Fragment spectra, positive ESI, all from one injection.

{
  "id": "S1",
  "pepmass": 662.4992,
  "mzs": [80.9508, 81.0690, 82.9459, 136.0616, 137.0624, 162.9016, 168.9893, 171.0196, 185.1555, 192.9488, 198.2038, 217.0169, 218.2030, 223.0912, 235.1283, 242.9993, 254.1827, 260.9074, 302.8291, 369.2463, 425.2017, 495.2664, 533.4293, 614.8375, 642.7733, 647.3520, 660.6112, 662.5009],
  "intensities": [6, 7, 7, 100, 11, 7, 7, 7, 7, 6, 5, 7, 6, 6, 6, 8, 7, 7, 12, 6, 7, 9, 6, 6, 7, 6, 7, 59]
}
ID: Best ion formula, uncertain: C40H64N5O3+. tR 756 s.
Ranked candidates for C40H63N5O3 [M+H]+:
  adenosylhopane, CC(CCC1OC(n2cnc3c(N)ncnc32)C(O)C1O)C1CCC2(C)C1CCC1(C)C2CCC2C3(C)CCCC(C)(C)C3CCC21C 38%
  CC(CCC1OC(n2cnc3c(N)ncnc32)C(O)C1O)C1CC2CCC3(C)C(CCC4C5(C)CCCC(C)(C)C5CCC43C)C2(C)C1 6%
  not listed 56%
Annotated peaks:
  m/z 81.0690 C6H9+
  m/z 136.0616 C5H6N5+
  m/z 662.5009 C40H64N5O3+ precursor

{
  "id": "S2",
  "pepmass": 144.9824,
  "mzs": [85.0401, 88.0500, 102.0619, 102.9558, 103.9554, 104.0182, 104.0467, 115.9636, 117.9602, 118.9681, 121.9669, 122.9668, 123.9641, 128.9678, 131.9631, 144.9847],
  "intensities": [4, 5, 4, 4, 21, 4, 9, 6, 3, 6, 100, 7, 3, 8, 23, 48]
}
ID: Likely inorganic or metal-containing ion. tR 763 s.

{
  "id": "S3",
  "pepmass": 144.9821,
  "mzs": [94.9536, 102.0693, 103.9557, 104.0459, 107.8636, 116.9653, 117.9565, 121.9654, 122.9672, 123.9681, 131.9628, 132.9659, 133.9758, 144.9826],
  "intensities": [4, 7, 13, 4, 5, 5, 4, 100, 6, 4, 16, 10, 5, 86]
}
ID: Likely inorganic or metal-containing ion. tR 764 s.

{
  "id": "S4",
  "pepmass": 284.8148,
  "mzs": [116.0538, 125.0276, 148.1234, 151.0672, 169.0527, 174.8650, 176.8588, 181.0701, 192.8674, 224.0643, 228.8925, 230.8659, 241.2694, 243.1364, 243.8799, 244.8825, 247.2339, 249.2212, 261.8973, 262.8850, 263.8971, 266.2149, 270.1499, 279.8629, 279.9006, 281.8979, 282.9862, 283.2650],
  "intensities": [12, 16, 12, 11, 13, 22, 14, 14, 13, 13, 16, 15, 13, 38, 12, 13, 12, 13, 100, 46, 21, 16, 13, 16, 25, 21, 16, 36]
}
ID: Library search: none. No formula scored well. tR 764 s.

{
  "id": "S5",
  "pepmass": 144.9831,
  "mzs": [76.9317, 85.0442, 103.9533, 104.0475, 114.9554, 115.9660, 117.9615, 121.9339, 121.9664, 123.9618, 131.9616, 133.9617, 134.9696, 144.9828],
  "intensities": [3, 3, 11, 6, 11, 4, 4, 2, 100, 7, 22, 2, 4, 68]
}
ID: Likely inorganic or metal-containing ion. tR 765 s.

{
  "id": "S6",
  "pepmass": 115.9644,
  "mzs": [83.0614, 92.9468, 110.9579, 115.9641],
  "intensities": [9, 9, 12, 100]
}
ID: Likely inorganic or metal-containing ion. This scan alone may not settle the call. tR 766 s.

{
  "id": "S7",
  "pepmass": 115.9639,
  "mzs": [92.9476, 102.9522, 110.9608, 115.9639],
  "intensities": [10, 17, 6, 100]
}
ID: Likely inorganic or metal-containing ion. This scan alone may not settle the call. tR 767 s.

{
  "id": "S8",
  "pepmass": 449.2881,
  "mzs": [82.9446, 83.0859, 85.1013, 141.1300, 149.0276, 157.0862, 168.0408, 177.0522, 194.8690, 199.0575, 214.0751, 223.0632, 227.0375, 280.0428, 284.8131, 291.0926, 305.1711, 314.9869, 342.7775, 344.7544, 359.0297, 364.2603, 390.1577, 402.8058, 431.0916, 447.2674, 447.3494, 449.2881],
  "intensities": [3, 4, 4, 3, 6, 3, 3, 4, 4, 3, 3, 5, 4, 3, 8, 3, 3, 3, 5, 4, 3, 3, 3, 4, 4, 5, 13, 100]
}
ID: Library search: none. No formula scored well. Low-mass fragments fit 157.0862 C8H13O3+, 85.1013 C6H13+, 83.0859 C6H11+. tR 769 s.

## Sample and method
Mass spectrometer: maXis 4G
Run type: blank
Study: Nobel twin study blood plasma
Keywords: blood, serum, twins, NAFLD, Cirrhosis
Repository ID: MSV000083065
